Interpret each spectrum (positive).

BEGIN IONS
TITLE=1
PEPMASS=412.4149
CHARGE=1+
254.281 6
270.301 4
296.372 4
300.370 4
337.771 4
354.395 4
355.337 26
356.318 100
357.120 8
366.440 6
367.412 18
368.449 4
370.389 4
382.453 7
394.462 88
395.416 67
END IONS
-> Best ion formula, uncertain: C26H54NO2+. Some main peaks are unassigned, so the spectrum may be mixed. Retention 1939 s.

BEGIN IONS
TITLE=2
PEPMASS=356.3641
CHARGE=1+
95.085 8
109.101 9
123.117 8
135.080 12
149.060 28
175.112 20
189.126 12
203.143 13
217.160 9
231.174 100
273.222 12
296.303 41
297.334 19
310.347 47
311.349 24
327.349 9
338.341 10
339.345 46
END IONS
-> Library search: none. No formula scored well. Fragments with one fitting formula: 123.117 C9H15+, 109.101 C8H13+, 95.085 C7H11+. Retention 1931 s.

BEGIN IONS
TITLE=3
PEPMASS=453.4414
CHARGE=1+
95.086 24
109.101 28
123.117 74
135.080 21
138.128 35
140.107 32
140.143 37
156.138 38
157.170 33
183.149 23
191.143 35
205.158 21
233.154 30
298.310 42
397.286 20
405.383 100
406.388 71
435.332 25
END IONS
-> Best ion formula, uncertain: C28H57N2O2+. This ion alone may not settle the call. Estimated probability 0.67. Retention 1935 s.

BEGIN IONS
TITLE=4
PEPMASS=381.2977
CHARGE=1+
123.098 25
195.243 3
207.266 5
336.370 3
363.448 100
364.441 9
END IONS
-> Best ion formula, uncertain: C21H42NaO4+. A better scan would help confirm this. Retention 1926 s.

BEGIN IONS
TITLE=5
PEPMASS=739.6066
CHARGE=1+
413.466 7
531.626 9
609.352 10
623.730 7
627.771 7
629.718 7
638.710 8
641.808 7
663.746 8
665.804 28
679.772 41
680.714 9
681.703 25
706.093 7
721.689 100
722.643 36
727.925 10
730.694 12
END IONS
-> Best ion formula, uncertain: C42H84NaO8+. This ion alone may not settle the call. Some main peaks are unassigned, so the spectrum may be mixed. Retention 1933 s.

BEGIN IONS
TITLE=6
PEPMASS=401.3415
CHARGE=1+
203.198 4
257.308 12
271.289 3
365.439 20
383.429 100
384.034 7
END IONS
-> Ion formula C27H45O2+; adduct and structure open. A better scan would help confirm this. Some main peaks are unassigned, so the spectrum may be mixed. Retention 1938 s.

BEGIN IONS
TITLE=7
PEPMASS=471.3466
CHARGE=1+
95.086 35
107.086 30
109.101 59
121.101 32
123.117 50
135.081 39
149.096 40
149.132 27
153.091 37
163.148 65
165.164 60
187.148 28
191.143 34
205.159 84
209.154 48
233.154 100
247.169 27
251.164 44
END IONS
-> Likely formula C30H46O4 ([M+H]+, ion C30H47O4+). Estimated probability 0.80. Retention 1951 s.

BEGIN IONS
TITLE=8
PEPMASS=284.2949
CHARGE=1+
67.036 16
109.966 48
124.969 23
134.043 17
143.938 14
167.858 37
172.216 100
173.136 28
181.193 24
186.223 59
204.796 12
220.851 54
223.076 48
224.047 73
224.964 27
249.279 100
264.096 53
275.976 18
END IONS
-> Ion formula C18H38NO+; adduct and structure open. Some main peaks are unassigned, so the spectrum may be mixed. Retention 1954 s.

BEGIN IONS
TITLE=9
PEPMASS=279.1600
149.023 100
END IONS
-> [M+H]+ of C16H22O4; a weak lead is Dibutyl phthalate, CCCCOC(=O)c1ccccc1C(=O)OCCCC or something close to it. Estimated probability 0.52. Retention 1937 s.
Possible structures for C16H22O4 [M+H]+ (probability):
- 0.52 Dibutyl phthalate, CCCCOC(=O)c1ccccc1C(=O)OCCCC
- 0.07 Diisobutyl phthalate, CC(C)COC(=O)c1ccccc1C(=O)OCC(C)C
- 0.05 MEHP, CCCCC(CC)COC(=O)c1ccccc1C(=O)O
- 0.36 not listed

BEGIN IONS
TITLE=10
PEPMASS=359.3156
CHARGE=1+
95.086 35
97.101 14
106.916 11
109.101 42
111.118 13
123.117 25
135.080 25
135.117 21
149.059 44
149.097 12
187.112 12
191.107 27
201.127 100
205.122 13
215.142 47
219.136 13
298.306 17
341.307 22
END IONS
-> Ion formula C21H43O4+; adduct and structure open. Retention 1931 s.

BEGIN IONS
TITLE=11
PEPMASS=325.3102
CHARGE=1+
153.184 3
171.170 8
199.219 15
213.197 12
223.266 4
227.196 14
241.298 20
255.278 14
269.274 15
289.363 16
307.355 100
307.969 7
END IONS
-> Ion formula C21H41O2+; adduct and structure open. A better scan would help confirm this. Some main peaks are unassigned, so the spectrum may be mixed. Retention 1915 s.

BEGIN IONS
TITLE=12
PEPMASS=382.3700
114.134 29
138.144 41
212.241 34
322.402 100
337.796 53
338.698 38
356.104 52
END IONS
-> Best ion formula, uncertain: C24H48NO2+. A better scan would help confirm this. Some main peaks are unassigned, so the spectrum may be mixed. Retention 1901 s.

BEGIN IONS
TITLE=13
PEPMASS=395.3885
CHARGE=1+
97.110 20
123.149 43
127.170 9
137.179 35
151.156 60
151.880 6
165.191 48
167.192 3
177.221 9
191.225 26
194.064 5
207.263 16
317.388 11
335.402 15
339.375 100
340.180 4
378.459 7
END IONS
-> Ion formula C26H51O2+; adduct and structure open. A better scan would help confirm this. Some main peaks are unassigned, so the spectrum may be mixed. Retention 1911 s.

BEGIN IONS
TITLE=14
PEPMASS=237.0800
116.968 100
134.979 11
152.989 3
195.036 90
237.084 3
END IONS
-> Ion formula C10H13N4OS+; adduct and structure open. A better scan would help confirm this. Some main peaks are unassigned, so the spectrum may be mixed. Retention 1929 s.

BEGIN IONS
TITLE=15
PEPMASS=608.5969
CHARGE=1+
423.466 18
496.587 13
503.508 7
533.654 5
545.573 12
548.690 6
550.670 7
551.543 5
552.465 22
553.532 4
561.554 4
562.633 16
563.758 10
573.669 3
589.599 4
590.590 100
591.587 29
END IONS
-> Likely the lipid Cer 39:1;O2 (C39H77NO3, [M+H]+). Retention 1917 s.

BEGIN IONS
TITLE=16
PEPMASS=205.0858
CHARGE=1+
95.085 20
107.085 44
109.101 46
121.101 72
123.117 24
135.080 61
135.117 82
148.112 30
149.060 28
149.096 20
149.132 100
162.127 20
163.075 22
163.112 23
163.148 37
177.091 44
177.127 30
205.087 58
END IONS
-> Ion formula C12H13O3+; adduct and structure open. Retention 1905 s.

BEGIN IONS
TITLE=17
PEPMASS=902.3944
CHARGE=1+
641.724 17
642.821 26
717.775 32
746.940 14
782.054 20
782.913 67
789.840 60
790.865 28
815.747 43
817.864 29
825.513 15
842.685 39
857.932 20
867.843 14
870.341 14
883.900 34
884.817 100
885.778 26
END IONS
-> Best ion formula, uncertain: C53H62NO8P2+. This ion alone may not settle the call. Some main peaks are unassigned, so the spectrum may be mixed. Retention 1922 s.

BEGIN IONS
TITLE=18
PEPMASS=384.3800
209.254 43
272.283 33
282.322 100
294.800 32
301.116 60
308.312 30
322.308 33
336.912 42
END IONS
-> Best ion formula, uncertain: C24H50NO2+. A better scan would help confirm this. Some main peaks are unassigned, so the spectrum may be mixed. Retention 1914 s.

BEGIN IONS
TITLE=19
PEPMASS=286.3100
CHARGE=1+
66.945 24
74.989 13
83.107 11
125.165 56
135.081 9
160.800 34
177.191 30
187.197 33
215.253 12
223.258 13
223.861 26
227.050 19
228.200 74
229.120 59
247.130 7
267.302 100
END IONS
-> Best ion formula, uncertain: C18H40NO+. A better scan would help confirm this. Some main peaks are unassigned, so the spectrum may be mixed. Retention 1899 s.

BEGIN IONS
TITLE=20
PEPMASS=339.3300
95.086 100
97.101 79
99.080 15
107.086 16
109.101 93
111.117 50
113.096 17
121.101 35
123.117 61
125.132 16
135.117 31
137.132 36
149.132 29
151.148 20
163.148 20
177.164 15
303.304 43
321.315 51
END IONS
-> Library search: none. No formula scored well. Fragments with one fitting formula: 123.117 C9H15+, 111.117 C8H15+, 109.101 C8H13+, 97.101 C7H13+, 95.086 C7H11+. Retention 1949 s.

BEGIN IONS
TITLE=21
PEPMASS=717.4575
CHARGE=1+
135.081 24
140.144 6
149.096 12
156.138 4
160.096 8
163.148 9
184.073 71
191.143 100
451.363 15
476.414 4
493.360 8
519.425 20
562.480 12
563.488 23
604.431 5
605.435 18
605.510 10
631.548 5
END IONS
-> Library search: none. No formula scored well. Fragments with one fitting formula: 163.148 C12H19+, 140.144 C9H18N+. Retention 1917 s.

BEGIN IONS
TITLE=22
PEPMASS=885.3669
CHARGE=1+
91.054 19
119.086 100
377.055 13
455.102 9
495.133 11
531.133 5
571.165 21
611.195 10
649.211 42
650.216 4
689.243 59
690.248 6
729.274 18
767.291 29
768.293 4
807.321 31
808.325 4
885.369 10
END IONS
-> Tentatively CC(C)(c1ccccc1)c1ccc(OP2(=O)OCC3(CO2)COP(=O)(Oc2ccc(C(C)(C)c4ccccc4)cc2C(C)(C)c2ccccc2)OC3)c(C(C)(C)c2ccccc2)c1 (C53H58O8P2, [M+H]+). Estimated probability 0.70. Retention 1919 s.
Possible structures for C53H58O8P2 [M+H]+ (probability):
- 0.70 CC(C)(c1ccccc1)c1ccc(OP2(=O)OCC3(CO2)COP(=O)(Oc2ccc(C(C)(C)c4ccccc4)cc2C(C)(C)c2ccccc2)OC3)c(C(C)(C)c2ccccc2)c1
- 0.30 not listed

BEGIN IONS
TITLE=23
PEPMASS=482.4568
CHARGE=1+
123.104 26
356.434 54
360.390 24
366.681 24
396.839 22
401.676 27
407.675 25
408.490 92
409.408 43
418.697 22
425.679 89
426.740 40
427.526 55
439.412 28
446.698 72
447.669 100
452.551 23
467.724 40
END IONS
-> Best ion formula, uncertain: C30H60NO3+. This ion alone may not settle the call. Some main peaks are unassigned, so the spectrum may be mixed. Retention 1948 s.

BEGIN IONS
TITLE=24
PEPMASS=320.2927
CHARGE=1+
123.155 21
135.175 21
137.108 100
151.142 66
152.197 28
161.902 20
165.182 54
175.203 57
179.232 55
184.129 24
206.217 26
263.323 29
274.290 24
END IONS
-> Best ion formula, uncertain: C21H38NO+. A better scan would help confirm this. Retention 1927 s.

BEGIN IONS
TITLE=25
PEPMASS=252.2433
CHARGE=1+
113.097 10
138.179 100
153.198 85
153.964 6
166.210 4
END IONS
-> Ion formula C15H30N3+; adduct and structure open. A better scan would help confirm this. Some main peaks are unassigned, so the spectrum may be mixed. Retention 1949 s.

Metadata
Species: Homo sapiens
Instrument: LTQ Orbitrap Velos
Study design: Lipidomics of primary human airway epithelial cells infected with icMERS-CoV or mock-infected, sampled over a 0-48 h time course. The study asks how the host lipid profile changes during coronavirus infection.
Run details: time: 24 h; treatment: icMERS-CoV infection; method: lipidomics LC-MS/MS positive mode, HSS T3 column, LTQ Orbitrap Velos; material: primary human airway epithelial cells
Dataset: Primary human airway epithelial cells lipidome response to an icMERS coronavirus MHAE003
